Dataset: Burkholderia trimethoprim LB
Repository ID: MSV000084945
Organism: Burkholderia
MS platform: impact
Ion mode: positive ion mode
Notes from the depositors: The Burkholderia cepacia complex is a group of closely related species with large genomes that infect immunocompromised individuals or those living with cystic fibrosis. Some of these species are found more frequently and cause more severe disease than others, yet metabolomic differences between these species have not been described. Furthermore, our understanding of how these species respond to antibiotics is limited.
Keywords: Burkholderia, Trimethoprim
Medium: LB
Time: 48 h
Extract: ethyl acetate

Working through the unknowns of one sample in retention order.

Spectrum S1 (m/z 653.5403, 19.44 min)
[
70.065 (I=0.187) "C4H8N+";
73.047 (I=0.048);
115.086 (I=1.000) "C5H11N2O+";
116.070 (I=0.210) "C5H10NO2+";
116.089 (I=0.070);
119.085 (I=0.368) "C9H11+";
133.098 (I=0.046) "C5H13N2O2+";
159.077 (I=0.062) "C6H11N2O3+";
324.253 (I=0.056) "C19H34NO3+";
352.286 (I=0.070);
653.545 (I=0.656) "precursor"
]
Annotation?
C38H73N2O6+; most likely C38H72N2O6 as [M+H]+. No structure assigned. Class: Carboxylic acids and derivatives. This scan alone may not settle the call. Estimated probability 0.92.
Chance of each structure for C38H72N2O6 [M+H]+: CCCCCCCCCCCC(CC(=O)NC(CCCN)C(=O)O)OC(=O)CC(O)CCCCCCCC1CC1CCCCCC (in silico): 0.09; CCCCCCCCCCCC(CC(=O)NC(CCCN)C(=O)O)OC(=O)C(O)CCCCCCCCC1CC1CCCCCC (in silico): 0.05; not listed: 0.86

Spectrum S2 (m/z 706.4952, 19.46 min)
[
67.055 (I=0.021);
69.071 (I=0.021);
71.086 (I=0.047) "C5H11+";
81.070 (I=0.106) "C6H9+";
83.086 (I=0.082) "C6H11+";
85.101 (I=0.102) "C6H13+";
95.086 (I=0.210) "C7H11+";
97.101 (I=0.054) "C7H13+";
99.117 (I=0.027) "C7H15+";
109.101 (I=0.138) "C8H13+";
111.117 (I=0.026);
123.117 (I=0.071) "C9H15+";
127.149 (I=0.013);
137.133 (I=0.053) "C10H17+";
151.148 (I=0.019);
155.010 (I=0.039) "C3H8O5P+";
173.022 (I=0.023);
221.227 (I=0.023);
239.237 (I=0.173) "C16H31O+";
240.240 (I=0.037);
257.248 (I=0.066) "C16H33O2+";
258.251 (I=0.018);
282.278 (I=0.078) "C18H36NO+";
313.274 (I=0.226) "C19H37O3+";
314.278 (I=0.040);
327.253 (I=0.084) "C19H35O4+";
328.257 (I=0.022);
341.269 (I=0.031) "C20H37O4+";
454.295 (I=0.015);
565.483 (I=0.663) "C35H65O5+";
566.487 (I=0.264);
567.488 (I=0.044);
706.501 (I=1.000) "precursor"
]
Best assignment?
[M+H]+ of C37H72NO9P; a weak lead is CCCCCCCCCCCCCCCC(=O)NCCOP(=O)(O)OCC(COC(=O)CCCCC)OC(=O)CCCCCCCCC or something close to it. Estimated probability 0.52.

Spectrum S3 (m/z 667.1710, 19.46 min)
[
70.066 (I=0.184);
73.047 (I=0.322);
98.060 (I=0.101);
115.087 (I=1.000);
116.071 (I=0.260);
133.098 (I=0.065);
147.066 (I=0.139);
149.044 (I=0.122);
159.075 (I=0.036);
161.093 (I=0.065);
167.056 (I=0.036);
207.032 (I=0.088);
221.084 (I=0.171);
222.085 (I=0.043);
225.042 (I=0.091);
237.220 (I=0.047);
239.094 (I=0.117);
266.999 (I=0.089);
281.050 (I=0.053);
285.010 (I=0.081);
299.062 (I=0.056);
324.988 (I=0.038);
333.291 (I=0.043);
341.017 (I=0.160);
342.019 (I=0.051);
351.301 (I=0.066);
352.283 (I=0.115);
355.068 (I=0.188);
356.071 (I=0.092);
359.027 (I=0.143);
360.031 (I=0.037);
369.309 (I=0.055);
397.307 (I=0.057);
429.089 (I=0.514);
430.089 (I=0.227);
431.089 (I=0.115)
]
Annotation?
Reads as siloxane background ion. Estimated probability 0.95.

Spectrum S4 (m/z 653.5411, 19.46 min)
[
70.066 (I=0.210) "C4H8N+";
73.047 (I=0.050);
115.087 (I=1.000) "C5H11N2O+";
116.071 (I=0.251) "C5H10NO2+";
119.086 (I=0.222) "C9H11+";
133.096 (I=0.052) "C5H13N2O2+";
653.546 (I=0.812) "precursor"
]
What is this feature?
Best ion formula, uncertain: C38H73N2O6+. This scan alone may not settle the call. Estimated probability 0.89.

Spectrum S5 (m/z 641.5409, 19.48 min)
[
70.065 (I=0.235) "C4H8N+";
83.086 (I=0.023);
97.076 (I=0.021);
97.101 (I=0.021);
113.071 (I=0.029);
115.087 (I=1.000) "C5H11N2O+";
116.071 (I=0.276) "C5H10NO2+";
116.088 (I=0.053);
133.097 (I=0.077) "C5H13N2O2+";
141.066 (I=0.021);
159.076 (I=0.049) "C6H11N2O3+";
237.221 (I=0.036);
333.290 (I=0.044) "C21H37N2O+";
351.300 (I=0.067) "C21H39N2O2+";
352.285 (I=0.157) "C21H38NO3+";
353.288 (I=0.030);
369.312 (I=0.042) "C21H41N2O3+";
641.546 (I=0.561) "precursor"
]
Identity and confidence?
C37H73N2O6+; most likely C37H72N2O6 as [M+H]+. No structure assigned. Class: Carboxylic acids and derivatives. Estimated probability 0.83.

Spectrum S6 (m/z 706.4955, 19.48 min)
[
69.070 (I=0.015);
71.086 (I=0.048) "C5H11+";
81.070 (I=0.110) "C6H9+";
83.086 (I=0.070) "C6H11+";
85.102 (I=0.102) "C6H13+";
95.086 (I=0.196) "C7H11+";
96.089 (I=0.018);
97.101 (I=0.065) "C7H13+";
98.984 (I=0.013);
99.117 (I=0.021);
109.101 (I=0.157) "C8H13+";
111.116 (I=0.036) "C8H15+";
113.132 (I=0.025);
123.117 (I=0.080) "C9H15+";
125.132 (I=0.020);
137.133 (I=0.047) "C10H17+";
151.148 (I=0.016);
155.011 (I=0.038) "C3H8O5P+";
173.021 (I=0.022);
221.227 (I=0.021);
239.237 (I=0.181) "C16H31O+";
240.241 (I=0.030);
257.248 (I=0.062) "C16H33O2+";
282.280 (I=0.086) "C18H36NO+";
283.283 (I=0.023);
313.274 (I=0.240) "C19H37O3+";
314.277 (I=0.047);
327.252 (I=0.079) "C19H35O4+";
328.257 (I=0.015);
341.270 (I=0.032) "C20H37O4+";
565.483 (I=0.651) "C35H65O5+";
566.487 (I=0.254);
567.490 (I=0.039);
706.501 (I=1.000) "precursor"
]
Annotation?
[M+H]+ of C37H72NO9P; a weak lead is CCCCCCCCCCCCCCCC(=O)NCCOP(=O)(O)OCC(COC(=O)CCCCC)OC(=O)CCCCCCCCC or something close to it. Class: Glycerophospholipids. Estimated probability 0.52.

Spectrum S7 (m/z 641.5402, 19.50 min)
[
70.066 (I=0.236) "C4H8N+";
97.102 (I=0.021);
113.071 (I=0.022);
114.055 (I=0.022);
115.087 (I=1.000) "C5H11N2O+";
116.070 (I=0.254) "C5H10NO2+";
116.089 (I=0.058);
133.097 (I=0.073) "C5H13N2O2+";
159.076 (I=0.045) "C6H11N2O3+";
237.221 (I=0.039);
333.291 (I=0.044) "C21H37N2O+";
351.301 (I=0.064) "C21H39N2O2+";
352.285 (I=0.162) "C21H38NO3+";
353.288 (I=0.038);
369.311 (I=0.042) "C21H41N2O3+";
641.546 (I=0.583) "precursor"
]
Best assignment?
C37H73N2O6+; most likely C37H72N2O6 as [M+H]+. No structure assigned. Estimated probability 0.83.

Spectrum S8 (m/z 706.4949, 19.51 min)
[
67.055 (I=0.017);
71.086 (I=0.057) "C5H11+";
81.070 (I=0.087) "C6H9+";
83.086 (I=0.101) "C6H11+";
85.102 (I=0.109) "C6H13+";
95.086 (I=0.209) "C7H11+";
96.089 (I=0.023);
97.101 (I=0.081) "C7H13+";
98.984 (I=0.017);
99.117 (I=0.032) "C7H15+";
109.101 (I=0.143) "C8H13+";
111.118 (I=0.038) "C8H15+";
123.117 (I=0.066) "C9H15+";
125.133 (I=0.018);
137.132 (I=0.045) "C10H17+";
151.148 (I=0.019);
155.010 (I=0.037) "C3H8O5P+";
165.163 (I=0.017);
173.021 (I=0.025);
221.225 (I=0.020);
239.237 (I=0.183) "C16H31O+";
240.241 (I=0.034);
257.248 (I=0.078) "C16H33O2+";
258.249 (I=0.019);
282.279 (I=0.084) "C18H36NO+";
283.285 (I=0.016);
313.274 (I=0.236) "C19H37O3+";
314.278 (I=0.039);
327.254 (I=0.093) "C19H35O4+";
328.258 (I=0.017);
341.268 (I=0.033) "C20H37O4+";
433.305 (I=0.033);
565.482 (I=0.636) "C35H65O5+";
566.485 (I=0.228);
567.490 (I=0.046);
706.501 (I=1.000) "precursor"
]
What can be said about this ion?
[M+H]+ of C37H72NO9P; a weak lead is CCCCCCCCCCCCCCCC(=O)NCCOP(=O)(O)OCC(COC(=O)CCCCC)OC(=O)CCCCCCCCC or something close to it. Estimated probability 0.52.

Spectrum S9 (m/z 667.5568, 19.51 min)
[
70.065 (I=0.218) "C4H8N+";
73.047 (I=0.156);
98.060 (I=0.040);
115.087 (I=1.000) "C5H11N2O+";
116.071 (I=0.200) "C5H10NO2+";
116.089 (I=0.072);
133.097 (I=0.084) "C5H13N2O2+";
147.066 (I=0.056) "C6H11O4+";
149.044 (I=0.080) "C5H9O5+";
159.077 (I=0.048);
207.031 (I=0.039);
221.084 (I=0.070);
225.043 (I=0.058);
237.221 (I=0.038);
239.094 (I=0.050);
266.999 (I=0.032);
281.050 (I=0.042);
285.009 (I=0.038);
299.061 (I=0.034);
333.289 (I=0.051) "C21H37N2O+";
341.018 (I=0.098);
351.301 (I=0.094) "C21H39N2O2+";
352.286 (I=0.118);
353.289 (I=0.040);
355.070 (I=0.113);
356.071 (I=0.036);
359.029 (I=0.106);
369.311 (I=0.041) "C21H41N2O3+";
429.088 (I=0.301);
430.089 (I=0.115);
431.085 (I=0.061);
665.432 (I=0.042);
667.561 (I=0.731) "precursor"
]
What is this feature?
C39H75N2O6+; most likely C39H74N2O6 as [M+H]+. No structure assigned. This scan alone may not settle the call. Estimated probability 0.81.

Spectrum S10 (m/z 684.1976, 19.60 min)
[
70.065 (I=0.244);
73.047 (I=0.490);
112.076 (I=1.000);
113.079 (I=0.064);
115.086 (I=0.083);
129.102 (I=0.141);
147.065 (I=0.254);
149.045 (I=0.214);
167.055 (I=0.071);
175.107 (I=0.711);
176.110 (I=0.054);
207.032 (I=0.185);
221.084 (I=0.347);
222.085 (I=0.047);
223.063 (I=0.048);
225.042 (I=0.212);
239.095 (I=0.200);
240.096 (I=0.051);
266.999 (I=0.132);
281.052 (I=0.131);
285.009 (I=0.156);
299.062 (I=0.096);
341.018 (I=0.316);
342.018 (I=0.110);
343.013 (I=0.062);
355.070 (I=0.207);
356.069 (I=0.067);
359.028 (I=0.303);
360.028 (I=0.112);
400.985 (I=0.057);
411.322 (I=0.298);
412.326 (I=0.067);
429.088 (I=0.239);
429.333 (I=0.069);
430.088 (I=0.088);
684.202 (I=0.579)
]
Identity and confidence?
Fragments with one fitting formula: 149.045 C5H9O5+, 147.065 C6H11O4+, 129.102 C6H13N2O+, 115.086 C5H11N2O+, 112.076 C6H10NO+, 70.065 C4H8N+.

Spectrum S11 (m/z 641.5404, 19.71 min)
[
70.065 (I=0.233) "C4H8N+";
97.076 (I=0.024);
97.101 (I=0.024);
113.071 (I=0.024);
115.087 (I=1.000) "C5H11N2O+";
116.071 (I=0.265) "C5H10NO2+";
116.089 (I=0.057);
133.097 (I=0.075) "C5H13N2O2+";
141.066 (I=0.022);
159.076 (I=0.050) "C6H11N2O3+";
237.221 (I=0.039);
333.289 (I=0.040) "C21H37N2O+";
351.301 (I=0.069) "C21H39N2O2+";
352.285 (I=0.148) "C21H38NO3+";
353.287 (I=0.036);
369.311 (I=0.036);
641.546 (I=0.595) "precursor"
]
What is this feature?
C37H73N2O6+; most likely C37H72N2O6 as [M+H]+. No structure assigned. Estimated probability 0.83.

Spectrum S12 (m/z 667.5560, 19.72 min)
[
70.066 (I=0.217) "C4H8N+";
97.076 (I=0.021);
113.071 (I=0.026);
114.056 (I=0.020);
115.087 (I=1.000) "C5H11N2O+";
116.071 (I=0.207) "C5H10NO2+";
116.089 (I=0.063);
133.097 (I=0.078) "C5H13N2O2+";
141.065 (I=0.021);
159.077 (I=0.052) "C6H11N2O3+";
237.222 (I=0.033);
333.293 (I=0.051);
351.301 (I=0.062) "C21H39N2O2+";
352.285 (I=0.130) "C21H38NO3+";
353.288 (I=0.041);
369.313 (I=0.037);
429.085 (I=0.026);
667.561 (I=0.724) "precursor"
]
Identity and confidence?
C39H75N2O6+; most likely C39H74N2O6 as [M+H]+. No structure assigned. Estimated probability 0.88.
Chance of each structure for C39H74N2O6 [M+H]+: CCCCCCC=CCCCCCCCC(O)CC(=O)OC(CCCCCCCCCCCCC)CC(=O)NC(CCCN)C(=O)O (in silico): 0.11; not listed: 0.89

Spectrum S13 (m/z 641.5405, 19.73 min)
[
70.066 (I=0.231) "C4H8N+";
83.086 (I=0.022);
97.077 (I=0.022);
97.101 (I=0.021);
113.071 (I=0.023);
114.055 (I=0.020);
115.087 (I=1.000) "C5H11N2O+";
116.071 (I=0.244) "C5H10NO2+";
116.089 (I=0.061);
133.097 (I=0.070) "C5H13N2O2+";
141.066 (I=0.023);
159.076 (I=0.048) "C6H11N2O3+";
237.222 (I=0.039);
333.290 (I=0.047) "C21H37N2O+";
351.300 (I=0.068) "C21H39N2O2+";
352.285 (I=0.147) "C21H38NO3+";
353.288 (I=0.034);
369.312 (I=0.045);
641.547 (I=0.516) "precursor"
]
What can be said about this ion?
C37H73N2O6+; most likely C37H72N2O6 as [M+H]+. No structure assigned. Estimated probability 0.83.

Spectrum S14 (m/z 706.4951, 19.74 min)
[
69.071 (I=0.018);
71.086 (I=0.051) "C5H11+";
81.070 (I=0.097) "C6H9+";
83.086 (I=0.059) "C6H11+";
85.102 (I=0.073) "C6H13+";
95.086 (I=0.217) "C7H11+";
97.101 (I=0.056) "C7H13+";
98.984 (I=0.025);
109.101 (I=0.143) "C8H13+";
111.117 (I=0.031) "C8H15+";
123.117 (I=0.085) "C9H15+";
125.132 (I=0.031) "C9H17+";
137.132 (I=0.042) "C10H17+";
155.011 (I=0.040) "C3H8O5P+";
239.237 (I=0.174) "C16H31O+";
240.239 (I=0.022);
257.246 (I=0.072);
282.279 (I=0.067) "C18H36NO+";
313.274 (I=0.195) "C19H37O3+";
314.276 (I=0.044);
327.253 (I=0.085) "C19H35O4+";
341.270 (I=0.032);
565.483 (I=0.637) "C35H65O5+";
566.486 (I=0.241);
567.492 (I=0.032);
706.502 (I=1.000) "precursor"
]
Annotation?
[M+H]+ of C37H72NO9P; a weak lead is CCCCCCCCCCCCCCCC(=O)NCCOP(=O)(O)OCC(COC(=O)CCCCC)OC(=O)CCCCCCCCC or something close to it. Estimated probability 0.52.

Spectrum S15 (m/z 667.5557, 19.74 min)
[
70.065 (I=0.193) "C4H8N+";
73.047 (I=0.022);
97.076 (I=0.023);
115.087 (I=1.000) "C5H11N2O+";
116.071 (I=0.231) "C5H10NO2+";
116.089 (I=0.069);
133.097 (I=0.059) "C5H13N2O2+";
141.065 (I=0.021);
159.077 (I=0.050) "C6H11N2O3+";
237.222 (I=0.029);
333.289 (I=0.040);
351.301 (I=0.060) "C21H39N2O2+";
352.285 (I=0.128) "C21H38NO3+";
353.289 (I=0.028);
369.312 (I=0.044) "C21H41N2O3+";
667.560 (I=0.750) "precursor"
]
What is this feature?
C39H75N2O6+; most likely C39H74N2O6 as [M+H]+. No structure assigned. Estimated probability 0.88.
Chance of each structure for C39H74N2O6 [M+H]+: CCCCCCC=CCCCCCCCC(O)CC(=O)OC(CCCCCCCCCCCCC)CC(=O)NC(CCCN)C(=O)O (in silico): 0.11; not listed: 0.89

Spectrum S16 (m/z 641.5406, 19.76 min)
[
70.065 (I=0.226) "C4H8N+";
97.076 (I=0.022);
113.071 (I=0.023);
114.055 (I=0.026);
115.086 (I=1.000) "C5H11N2O+";
116.071 (I=0.259) "C5H10NO2+";
116.088 (I=0.050);
133.097 (I=0.083) "C5H13N2O2+";
141.065 (I=0.025);
159.076 (I=0.045) "C6H11N2O3+";
237.221 (I=0.034);
333.290 (I=0.043) "C21H37N2O+";
351.301 (I=0.054) "C21H39N2O2+";
352.285 (I=0.147) "C21H38NO3+";
353.287 (I=0.034);
369.312 (I=0.037);
641.546 (I=0.530) "precursor"
]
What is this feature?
C37H73N2O6+; most likely C37H72N2O6 as [M+H]+. No structure assigned. Estimated probability 0.83.
